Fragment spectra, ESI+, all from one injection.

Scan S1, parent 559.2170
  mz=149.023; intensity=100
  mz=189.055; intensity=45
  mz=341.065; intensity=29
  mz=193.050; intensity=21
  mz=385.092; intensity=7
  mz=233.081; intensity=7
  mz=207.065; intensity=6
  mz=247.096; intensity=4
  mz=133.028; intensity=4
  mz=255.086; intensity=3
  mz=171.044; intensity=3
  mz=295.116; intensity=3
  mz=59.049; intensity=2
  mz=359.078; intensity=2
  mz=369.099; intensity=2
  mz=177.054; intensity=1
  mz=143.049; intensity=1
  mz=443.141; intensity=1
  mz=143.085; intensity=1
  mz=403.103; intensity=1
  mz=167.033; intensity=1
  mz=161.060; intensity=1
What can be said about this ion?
Best ion formula, uncertain: C29H35O11+. (p = 0.68). It comes off at 14.8 min.
Peak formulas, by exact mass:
  149.023 C8H5O3+
  189.055 C11H9O3+
  193.050 C10H9O4+
  207.065 C11H11O4+
  233.081 C13H13O4+
  247.096 C14H15O4+
  341.065 C18H13O7+
  385.092 C20H17O8+

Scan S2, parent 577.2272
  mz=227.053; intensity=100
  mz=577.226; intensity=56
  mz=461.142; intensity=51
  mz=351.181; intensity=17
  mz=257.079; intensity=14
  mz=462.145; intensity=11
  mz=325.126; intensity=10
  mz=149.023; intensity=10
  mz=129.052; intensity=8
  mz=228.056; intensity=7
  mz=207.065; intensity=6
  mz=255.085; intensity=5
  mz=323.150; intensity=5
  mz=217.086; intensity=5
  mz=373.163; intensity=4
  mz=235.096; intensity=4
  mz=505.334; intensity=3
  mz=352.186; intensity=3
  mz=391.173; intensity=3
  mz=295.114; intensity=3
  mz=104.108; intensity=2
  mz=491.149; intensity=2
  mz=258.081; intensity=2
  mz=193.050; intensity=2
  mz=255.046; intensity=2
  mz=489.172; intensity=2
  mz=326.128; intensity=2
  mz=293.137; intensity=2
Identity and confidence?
Ion C27H38NaO12+, likely [M+Na]+ of C27H38O12; structure open. A better scan would help confirm this. (p = 0.78). It comes off at 14.6 min.
Peak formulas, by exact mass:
  129.052 C4H10NaO3+
  149.023 C8H5O3+
  207.065 C11H11O4+
  217.086 C13H13O3+
  227.053 C8H12NaO6+
  235.096 C13H15O4+
  255.085 C10H16NaO6+
  257.079 C13H14NaO4+
  325.126 C14H22NaO7+
  351.181 C19H27O6+
  373.163 C19H26NaO6+
  461.142 C21H26NaO10+
  577.226 C27H38NaO12+ (precursor)

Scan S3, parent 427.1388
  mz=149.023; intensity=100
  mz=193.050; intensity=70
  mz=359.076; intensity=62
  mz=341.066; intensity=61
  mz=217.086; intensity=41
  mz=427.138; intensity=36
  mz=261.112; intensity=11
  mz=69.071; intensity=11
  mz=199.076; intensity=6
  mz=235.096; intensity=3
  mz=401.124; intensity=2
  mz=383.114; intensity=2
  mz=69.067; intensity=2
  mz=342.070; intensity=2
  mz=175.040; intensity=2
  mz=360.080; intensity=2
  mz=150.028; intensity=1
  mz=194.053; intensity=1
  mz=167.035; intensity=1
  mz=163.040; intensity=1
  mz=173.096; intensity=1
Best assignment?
Ion C23H23O8+, likely [M+H]+ of C23H22O8; structure open. (p = 0.82). It comes off at 14.8 min.
Peak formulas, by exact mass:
  69.071 C5H9+
  149.023 C8H5O3+
  193.050 C10H9O4+
  199.076 C13H11O2+
  217.086 C13H13O3+
  261.112 C15H17O4+
  341.066 C18H13O7+ loss of C5H10O
  359.076 C18H15O8+ loss of C5H8
  427.138 C23H23O8+ (precursor)

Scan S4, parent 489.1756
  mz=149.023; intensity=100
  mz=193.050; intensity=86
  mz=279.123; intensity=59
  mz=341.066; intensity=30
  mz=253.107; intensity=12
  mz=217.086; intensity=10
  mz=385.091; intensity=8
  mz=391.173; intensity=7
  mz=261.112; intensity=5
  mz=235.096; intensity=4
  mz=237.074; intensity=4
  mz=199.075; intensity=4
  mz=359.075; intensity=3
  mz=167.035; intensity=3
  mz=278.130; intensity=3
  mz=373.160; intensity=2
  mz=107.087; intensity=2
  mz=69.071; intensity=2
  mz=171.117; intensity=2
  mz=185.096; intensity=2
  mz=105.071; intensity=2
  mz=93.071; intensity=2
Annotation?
Ion C25H29O10+, likely [M+H]+ of C25H28O10; structure open. (p = 0.86). It comes off at 14.5 min.
Peak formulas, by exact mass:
  149.023 C8H5O3+
  193.050 C10H9O4+
  217.086 C13H13O3+
  235.096 C13H15O4+
  253.107 C13H17O5+
  261.112 C15H17O4+
  279.123 C15H19O5+
  341.066 C18H13O7+
  385.091 C20H17O8+

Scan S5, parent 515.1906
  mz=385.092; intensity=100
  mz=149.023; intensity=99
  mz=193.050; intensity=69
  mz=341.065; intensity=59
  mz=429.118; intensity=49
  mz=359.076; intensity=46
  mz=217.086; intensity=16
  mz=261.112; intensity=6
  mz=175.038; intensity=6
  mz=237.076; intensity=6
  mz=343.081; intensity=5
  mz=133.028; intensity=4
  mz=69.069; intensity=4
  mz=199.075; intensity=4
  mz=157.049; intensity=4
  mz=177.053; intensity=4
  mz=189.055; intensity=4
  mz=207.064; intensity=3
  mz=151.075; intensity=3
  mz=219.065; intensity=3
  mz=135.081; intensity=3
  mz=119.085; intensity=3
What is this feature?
Best ion formula, uncertain: C27H31O10+. (p = 0.55). It comes off at 14.6 min.
Peak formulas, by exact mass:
  69.069 C5H9+
  133.028 C8H5O2+
  149.023 C8H5O3+
  175.038 C10H7O3+
  193.050 C10H9O4+
  199.075 C13H11O2+
  217.086 C13H13O3+
  237.076 C12H13O5+
  261.112 C15H17O4+
  341.065 C18H13O7+
  343.081 C18H15O7+
  359.076 C18H15O8+
  385.092 C20H17O8+
  429.118 C22H21O9+ loss of C5H10O

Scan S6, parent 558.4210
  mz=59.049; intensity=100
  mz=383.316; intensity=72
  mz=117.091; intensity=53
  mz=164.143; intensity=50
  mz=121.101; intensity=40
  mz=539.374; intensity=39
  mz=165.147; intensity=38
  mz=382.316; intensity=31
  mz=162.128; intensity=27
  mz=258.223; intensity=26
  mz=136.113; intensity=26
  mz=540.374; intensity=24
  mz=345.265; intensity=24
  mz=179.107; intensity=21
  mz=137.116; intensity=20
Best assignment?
Composition C27H60NO10+; not identified further. A better scan would help confirm this. (p = 0.96). It comes off at 14.1 min.
Peak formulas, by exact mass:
  59.049 C3H7O+
  117.091 C6H13O2+
  121.101 C9H13+
  162.128 C11H16N+
  164.143 C11H18N+
  179.107 C11H15O2+
  258.223 C18H28N+

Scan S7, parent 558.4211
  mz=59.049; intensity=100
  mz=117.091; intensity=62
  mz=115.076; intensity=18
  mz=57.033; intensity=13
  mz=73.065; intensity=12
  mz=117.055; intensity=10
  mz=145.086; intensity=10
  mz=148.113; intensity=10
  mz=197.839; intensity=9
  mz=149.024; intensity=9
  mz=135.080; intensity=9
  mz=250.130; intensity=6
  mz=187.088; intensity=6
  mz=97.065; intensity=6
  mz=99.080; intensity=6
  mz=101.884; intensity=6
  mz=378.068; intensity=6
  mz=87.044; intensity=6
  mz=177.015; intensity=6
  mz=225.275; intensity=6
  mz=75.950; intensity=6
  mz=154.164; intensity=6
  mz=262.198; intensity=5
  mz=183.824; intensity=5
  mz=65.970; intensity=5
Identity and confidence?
[M+NH4]+ of C27H56O10, probably PPG (9), CC(O)COC(C)COC(C)COC(C)COC(C)COC(C)COC(C)COC(C)COC(C)CO. (p = 0.83). It comes off at 14.4 min.
Possible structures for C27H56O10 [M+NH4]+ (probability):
  PPG (9), CC(O)COC(C)COC(C)COC(C)COC(C)COC(C)COC(C)COC(C)COC(C)CO 0.83
  something else 0.17
Peak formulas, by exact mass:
  57.033 C3H5O+
  59.049 C3H7O+
  73.065 C4H9O+
  87.044 C4H7O2+
  97.065 C6H9O+
  99.080 C6H11O+
  115.076 C6H11O2+
  117.055 C5H9O3+
  117.091 C6H13O2+
  135.080 C9H11O+
  145.086 C7H13O3+
  149.024 C8H5O3+

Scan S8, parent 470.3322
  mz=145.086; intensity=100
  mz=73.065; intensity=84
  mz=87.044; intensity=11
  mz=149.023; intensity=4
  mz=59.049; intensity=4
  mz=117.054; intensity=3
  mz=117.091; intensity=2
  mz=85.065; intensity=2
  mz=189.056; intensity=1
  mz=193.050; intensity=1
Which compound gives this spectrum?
Ion C22H48NO9+, likely [M+NH4]+ of C22H44O9; structure open. (p = 0.90). It comes off at 14.1 min.
Peak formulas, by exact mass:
  73.065 C4H9O+
  87.044 C4H7O2+
  145.086 C7H13O3+
  149.023 C8H5O3+

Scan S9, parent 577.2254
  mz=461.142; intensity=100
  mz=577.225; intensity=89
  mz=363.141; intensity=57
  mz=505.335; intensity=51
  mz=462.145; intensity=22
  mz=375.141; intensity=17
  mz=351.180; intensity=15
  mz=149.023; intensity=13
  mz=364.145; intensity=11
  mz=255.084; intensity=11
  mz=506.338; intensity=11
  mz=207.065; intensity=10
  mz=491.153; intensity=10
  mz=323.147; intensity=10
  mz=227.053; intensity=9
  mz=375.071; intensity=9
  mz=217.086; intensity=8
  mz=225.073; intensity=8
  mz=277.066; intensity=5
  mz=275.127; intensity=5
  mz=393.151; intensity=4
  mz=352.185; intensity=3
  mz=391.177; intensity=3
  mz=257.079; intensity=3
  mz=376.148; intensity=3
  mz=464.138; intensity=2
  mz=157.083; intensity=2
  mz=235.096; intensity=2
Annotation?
Ion C27H38NaO12+, likely [M+Na]+ of C27H38O12; structure open. (p = 0.90). It comes off at 14.5 min.
Peak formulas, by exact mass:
  149.023 C8H5O3+
  207.065 C11H11O4+
  217.086 C13H13O3+
  225.073 C9H14NaO5+
  227.053 C8H12NaO6+
  255.084 C10H16NaO6+
  275.127 C16H19O4+
  323.147 C15H24NaO6+
  351.180 C19H27O6+
  363.141 C17H24NaO7+
  375.141 C18H24NaO7+
  393.151 C18H26NaO8+
  461.142 C21H26NaO10+
  577.225 C27H38NaO12+ (precursor)

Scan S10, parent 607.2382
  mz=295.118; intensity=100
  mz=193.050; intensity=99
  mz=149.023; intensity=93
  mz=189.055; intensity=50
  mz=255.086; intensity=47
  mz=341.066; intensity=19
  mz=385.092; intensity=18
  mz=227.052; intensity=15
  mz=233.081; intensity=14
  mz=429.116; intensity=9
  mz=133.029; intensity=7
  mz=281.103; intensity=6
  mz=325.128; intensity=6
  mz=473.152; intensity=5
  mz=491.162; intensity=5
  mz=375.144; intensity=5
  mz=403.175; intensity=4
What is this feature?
Best ion formula, uncertain: C30H39O13+. This ion alone may not settle the call. (p = 0.69). It comes off at 14.2 min.
Peak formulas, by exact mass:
  133.029 C8H5O2+
  149.023 C8H5O3+
  189.055 C11H9O3+
  193.050 C10H9O4+
  233.081 C13H13O4+
  255.086 C12H15O6+
  295.118 C15H19O6+
  325.128 C16H21O7+
  341.066 C18H13O7+
  375.144 C20H23O7+
  385.092 C20H17O8+
  403.175 C22H27O7+

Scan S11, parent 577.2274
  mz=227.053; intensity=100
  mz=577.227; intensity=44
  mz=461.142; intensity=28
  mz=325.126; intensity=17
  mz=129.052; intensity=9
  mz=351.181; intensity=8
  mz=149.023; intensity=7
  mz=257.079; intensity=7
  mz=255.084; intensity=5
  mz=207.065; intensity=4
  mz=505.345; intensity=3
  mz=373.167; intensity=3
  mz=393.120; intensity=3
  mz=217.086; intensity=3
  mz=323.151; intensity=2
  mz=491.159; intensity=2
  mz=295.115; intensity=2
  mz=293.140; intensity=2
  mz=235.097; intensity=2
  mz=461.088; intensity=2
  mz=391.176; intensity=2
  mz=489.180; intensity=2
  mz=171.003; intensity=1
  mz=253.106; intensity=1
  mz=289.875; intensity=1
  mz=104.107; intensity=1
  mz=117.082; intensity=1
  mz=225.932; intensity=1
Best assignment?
Best ion formula, uncertain: C27H38NaO12+. (p = 0.51). It comes off at 14.7 min.
Peak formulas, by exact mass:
  129.052 C4H10NaO3+
  149.023 C8H5O3+
  207.065 C11H11O4+
  227.053 C8H12NaO6+
  255.084 C10H16NaO6+
  257.079 C13H14NaO4+
  325.126 C14H22NaO7+
  351.181 C19H27O6+
  461.142 C21H26NaO10+
  577.227 C27H38NaO12+ (precursor)

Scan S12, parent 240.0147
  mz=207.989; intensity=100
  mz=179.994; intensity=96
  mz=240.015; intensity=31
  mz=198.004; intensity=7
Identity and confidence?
[M+H]+ of C10H9NO2S2, probably methyl 2-(1,3-benzothiazol-2-ylsulfanyl)acetate, COC(=O)CSc1nc2ccccc2s1. (p = 0.80). It comes off at 14.3 min.
Possible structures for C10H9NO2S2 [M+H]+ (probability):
  methyl 2-(1,3-benzothiazol-2-ylsulfanyl)acetate, COC(=O)CSc1nc2ccccc2s1 0.80
  something else 0.20
Peak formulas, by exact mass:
  179.994 C8H6NS2+ (piece *CSc1nc2ccccc2s1)
  198.004 C8H8NOS2+ loss of C2H2O
  207.989 C9H6NOS2+ loss of CH4O
  240.015 C10H10NO2S2+ (precursor)

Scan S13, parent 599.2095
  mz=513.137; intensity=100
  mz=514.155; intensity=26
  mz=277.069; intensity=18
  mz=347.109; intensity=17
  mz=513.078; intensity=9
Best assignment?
Best ion formula, uncertain: C29H36NaO12+. A better scan would help confirm this. (p = 0.79). It comes off at 14.6 min.
Peak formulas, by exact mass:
  277.069 C12H14NaO6+
  347.109 C16H20NaO7+
  513.137 C24H26NaO11+ loss of C5H10O

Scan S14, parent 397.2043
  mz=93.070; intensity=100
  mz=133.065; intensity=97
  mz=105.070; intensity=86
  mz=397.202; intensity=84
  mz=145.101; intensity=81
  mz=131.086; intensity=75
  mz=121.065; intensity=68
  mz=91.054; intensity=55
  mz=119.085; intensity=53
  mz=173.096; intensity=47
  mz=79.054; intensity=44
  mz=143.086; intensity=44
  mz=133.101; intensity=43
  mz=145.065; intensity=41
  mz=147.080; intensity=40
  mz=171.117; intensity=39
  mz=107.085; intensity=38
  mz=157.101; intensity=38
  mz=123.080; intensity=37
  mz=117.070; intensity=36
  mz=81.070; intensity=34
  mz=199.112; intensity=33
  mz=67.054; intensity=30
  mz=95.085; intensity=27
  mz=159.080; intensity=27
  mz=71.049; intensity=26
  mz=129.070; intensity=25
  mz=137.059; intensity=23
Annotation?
Formula candidates: C21H33O5S+ 0.85; C24H30ClN2O+ 0.10. Under C21H33O5S+: fragment formulas: 199.112 C14H15O+, 173.096 C12H13O+, 171.117 C13H15+, 159.080 C11H11O+, 157.101 C12H13+, 147.080 C10H11O+, 145.101 C11H13+, 145.065 C10H9O+, 143.086 C11H11+, 137.059 C8H9O2+, 133.101 C10H13+, 133.065 C9H9O+, 131.086 C10H11+, 129.070 C10H9+, 123.080 C8H11O+, 121.065 C8H9O+, 119.085 C9H11+, 117.070 C9H9+, 107.085 C8H11+, 105.070 C8H9+, 95.085 C7H11+, 93.070 C7H9+, 91.054 C7H7+, 81.070 C6H9+, 79.054 C6H7+, 71.049 C4H7O+, 67.054 C5H7+. It comes off at 14.7 min.

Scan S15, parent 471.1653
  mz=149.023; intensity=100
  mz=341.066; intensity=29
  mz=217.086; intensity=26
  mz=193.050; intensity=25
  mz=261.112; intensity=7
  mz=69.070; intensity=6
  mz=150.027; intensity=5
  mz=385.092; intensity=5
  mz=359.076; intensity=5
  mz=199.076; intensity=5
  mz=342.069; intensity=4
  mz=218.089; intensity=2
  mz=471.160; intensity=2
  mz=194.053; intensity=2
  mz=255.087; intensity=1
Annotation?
Best ion formula, uncertain: C25H27O9+. This ion alone may not settle the call. (p = 0.76). It comes off at 14.5 min.
Peak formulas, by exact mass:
  69.070 C5H9+
  149.023 C8H5O3+
  193.050 C10H9O4+
  199.076 C13H11O2+
  217.086 C13H13O3+
  261.112 C15H17O4+
  341.066 C18H13O7+
  359.076 C18H15O8+
  385.092 C20H17O8+ loss of C5H10O
  471.160 C25H27O9+ (precursor)

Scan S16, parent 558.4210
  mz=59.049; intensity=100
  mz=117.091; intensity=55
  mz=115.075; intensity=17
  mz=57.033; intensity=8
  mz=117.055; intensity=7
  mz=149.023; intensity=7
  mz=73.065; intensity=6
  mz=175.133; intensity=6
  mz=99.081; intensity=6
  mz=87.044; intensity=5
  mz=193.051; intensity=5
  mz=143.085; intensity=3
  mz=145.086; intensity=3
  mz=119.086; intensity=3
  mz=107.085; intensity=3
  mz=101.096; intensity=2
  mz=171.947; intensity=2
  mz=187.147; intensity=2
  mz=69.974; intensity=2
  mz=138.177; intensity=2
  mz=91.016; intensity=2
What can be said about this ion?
[M+NH4]+ of C27H56O10, probably PPG (9), CC(O)COC(C)COC(C)COC(C)COC(C)COC(C)COC(C)COC(C)COC(C)CO. Likely class: Organooxygen compounds. (p = 0.85). It comes off at 14.4 min.
Possible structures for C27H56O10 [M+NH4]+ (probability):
  PPG (9), CC(O)COC(C)COC(C)COC(C)COC(C)COC(C)COC(C)COC(C)COC(C)CO 0.85
  something else 0.15
Peak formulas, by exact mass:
  57.033 C3H5O+
  59.049 C3H7O+
  73.065 C4H9O+
  87.044 C4H7O2+
  99.081 C6H11O+
  115.075 C6H11O2+
  117.055 C5H9O3+
  117.091 C6H13O2+
  149.023 C8H5O3+
  175.133 C9H19O3+

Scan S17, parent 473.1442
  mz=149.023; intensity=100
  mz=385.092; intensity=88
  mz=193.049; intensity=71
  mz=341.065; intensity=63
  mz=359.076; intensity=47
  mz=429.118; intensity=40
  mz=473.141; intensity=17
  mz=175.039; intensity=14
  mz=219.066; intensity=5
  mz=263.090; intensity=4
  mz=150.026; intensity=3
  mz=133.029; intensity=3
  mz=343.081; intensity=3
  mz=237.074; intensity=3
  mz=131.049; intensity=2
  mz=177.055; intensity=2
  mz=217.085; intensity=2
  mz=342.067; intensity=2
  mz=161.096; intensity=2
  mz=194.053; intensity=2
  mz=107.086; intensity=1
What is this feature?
[M+H]+ of C24H24O10; a weak lead is O=C1OCCOCCOC(=O)c2cccc(c2)C(=O)OCCOCCOC(=O)c2cccc1c2 or something close to it. (p = 0.52). It comes off at 14.7 min.
Possible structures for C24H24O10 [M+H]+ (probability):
  O=C1OCCOCCOC(=O)c2ccc(cc2)C(=O)OCCOCCOC(=O)c2ccc1cc2 0.30
  O=C1OCCOCCOC(=O)c2cccc(c2)C(=O)OCCOCCOC(=O)c2cccc1c2 0.10
  O=C1OCCOCCOC(=O)c2ccccc2C(=O)OCCOCCOC(=O)c2ccccc21 0.05
  something else 0.55
Peak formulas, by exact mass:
  149.023 C8H5O3+
  175.039 C10H7O3+
  193.049 C10H9O4+
  219.066 C12H11O4+
  341.065 C18H13O7+
  359.076 C18H15O8+
  385.092 C20H17O8+ loss of C4H8O2
  429.118 C22H21O9+ loss of C2H4O
  473.141 C24H25O10+ (precursor)

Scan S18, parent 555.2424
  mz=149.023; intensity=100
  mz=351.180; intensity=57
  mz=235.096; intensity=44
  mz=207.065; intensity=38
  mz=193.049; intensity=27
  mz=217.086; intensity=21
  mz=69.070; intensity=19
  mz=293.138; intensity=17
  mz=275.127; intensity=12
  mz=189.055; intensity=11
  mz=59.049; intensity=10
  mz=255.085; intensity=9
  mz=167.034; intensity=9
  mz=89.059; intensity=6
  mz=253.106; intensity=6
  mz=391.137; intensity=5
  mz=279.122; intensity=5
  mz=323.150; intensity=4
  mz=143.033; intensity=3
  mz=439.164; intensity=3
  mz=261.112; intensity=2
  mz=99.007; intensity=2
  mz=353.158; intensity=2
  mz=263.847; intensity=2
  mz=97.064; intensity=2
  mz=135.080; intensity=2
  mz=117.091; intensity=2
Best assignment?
Fragments with one fitting formula: 89.059 C4H9O2+, 69.070 C5H9+, 59.049 C3H7O+. It comes off at 14.6 min.

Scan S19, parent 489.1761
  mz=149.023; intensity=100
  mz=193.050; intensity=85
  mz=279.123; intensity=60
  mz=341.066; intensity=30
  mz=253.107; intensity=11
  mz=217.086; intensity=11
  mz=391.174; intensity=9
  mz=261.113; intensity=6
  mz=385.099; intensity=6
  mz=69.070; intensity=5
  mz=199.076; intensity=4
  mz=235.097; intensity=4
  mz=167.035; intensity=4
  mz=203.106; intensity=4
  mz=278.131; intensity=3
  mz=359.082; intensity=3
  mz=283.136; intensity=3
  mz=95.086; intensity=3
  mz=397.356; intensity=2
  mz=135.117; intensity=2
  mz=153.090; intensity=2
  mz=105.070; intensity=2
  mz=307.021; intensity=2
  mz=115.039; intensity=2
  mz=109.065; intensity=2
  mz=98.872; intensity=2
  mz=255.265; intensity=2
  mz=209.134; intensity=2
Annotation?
Ion C25H29O10+, likely [M+H]+ of C25H28O10; structure open. (p = 0.85). It comes off at 14.5 min.
Peak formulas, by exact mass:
  69.070 C5H9+
  149.023 C8H5O3+
  193.050 C10H9O4+
  199.076 C13H11O2+
  217.086 C13H13O3+
  253.107 C13H17O5+
  279.123 C15H19O5+
  341.066 C18H13O7+
  391.174 C21H27O7+ loss of C4H2O3

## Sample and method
Source given for the study: environmental samples
MS platform: Q Exactive
Preparation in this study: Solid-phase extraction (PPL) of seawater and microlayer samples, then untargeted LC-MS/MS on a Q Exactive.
Material: total organic matter
Setting: seaspray mesocosm
Extract: solid-phase extraction (PPL)
Study: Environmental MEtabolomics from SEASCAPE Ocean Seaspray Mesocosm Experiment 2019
